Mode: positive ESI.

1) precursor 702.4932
89.0601 -> I=100
133.0860 -> I=68
267.1222 -> I=24 [C14H19O5+]
177.1120 -> I=22
323.1855 -> I=21 [C18H27O5+]
85.1013 -> I=11 [C6H13+]
415.1735 -> I=11
471.2395 -> I=9
315.2880 -> I=9
271.2625 -> I=7 [C17H35O2+]
423.1633 -> I=7
What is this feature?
Likely formula C41H64O8 ([M+NH4]+, ion C41H68NO8+). This scan alone may not settle the call. Estimated probability 0.75. It comes off at 7.1 min.

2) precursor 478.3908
149.0233 -> I=100 [C8H5O3+]
85.1015 -> I=25 [C6H13+]
307.3526 -> I=11
307.3809 -> I=9
307.3219 -> I=7
216.9220 -> I=6
141.1267 -> I=6 [C9H17O+]
209.9534 -> I=5
105.0700 -> I=5 [C8H9+]
257.9516 -> I=5
327.1244 -> I=5
127.1475 -> I=5 [C9H19+]
Identity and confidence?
Composition C29H52NO4+; not identified further. Class: Benzene and substituted derivatives. This scan alone may not settle the call. Estimated probability 0.94. It comes off at 6.6 min.

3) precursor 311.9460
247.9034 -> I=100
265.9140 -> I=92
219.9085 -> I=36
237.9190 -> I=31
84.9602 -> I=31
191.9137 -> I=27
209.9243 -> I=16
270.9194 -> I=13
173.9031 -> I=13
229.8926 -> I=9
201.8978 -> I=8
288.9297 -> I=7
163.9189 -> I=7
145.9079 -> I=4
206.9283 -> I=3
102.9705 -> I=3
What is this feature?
Reads as inorganic or metal-containing ion. Estimated probability 0.80. It comes off at 9.0 min.

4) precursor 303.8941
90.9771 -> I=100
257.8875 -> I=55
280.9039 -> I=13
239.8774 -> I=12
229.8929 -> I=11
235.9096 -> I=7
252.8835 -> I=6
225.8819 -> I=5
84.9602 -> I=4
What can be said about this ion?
Reads as inorganic or metal-containing ion. Estimated probability 0.80. It comes off at 9.0 min.

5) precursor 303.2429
219.1743 -> I=100 [C15H23O+]
97.0765 -> I=88 [C5H9N2+]
85.0766 -> I=20 [C4H9N2+]
203.1435 -> I=4
What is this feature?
Likely formula C19H30N2O ([M+H]+, ion C19H31N2O+). Class: Benzene and substituted derivatives. Estimated probability 0.74. It comes off at 6.8 min.

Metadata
The study covers: Streptomyces, Micromonospora, Actinomadura, Verrucosispora
Instrument: Q Exactive
Material: bacterial culture crude extract
Strain: PTE-055
Medium: medium A1
Time: 7 days
Extract: ethyl acetate
Method: Q Exactive, C18, positive mode
Dataset: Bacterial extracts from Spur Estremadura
Keywords: Spur Estremadura, Bacteria, Marine bacteria
